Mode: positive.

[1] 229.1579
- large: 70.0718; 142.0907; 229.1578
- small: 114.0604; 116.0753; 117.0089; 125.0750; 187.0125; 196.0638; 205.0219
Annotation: Ion formula probably C11H21N2O3+. This spectrum alone may not be enough to confirm it. Some main peaks are unassigned, so the spectrum may be mixed. It comes off at 26 s.

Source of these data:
Organism or sample type: Mus musculus
MS platform: impact
Preparation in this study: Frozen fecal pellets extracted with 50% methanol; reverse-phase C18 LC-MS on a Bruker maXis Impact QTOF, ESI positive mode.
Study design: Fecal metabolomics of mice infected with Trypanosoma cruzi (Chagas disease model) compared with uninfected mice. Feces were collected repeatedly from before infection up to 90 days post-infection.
Infection phase: post
Health: Chagas disease (infected)
Latitude and longitude as deposited: 32.84 N, 117.26 W
Time: day 24 post-infection
Treatment: Trypanosoma cruzi infection (CL+Luc)
Material: feces
Method: LC-MS C18 positive ESI, maXis Impact
Extract: 50% methanol
Tags: Chagas, fecal, Trypanosoma cruzi
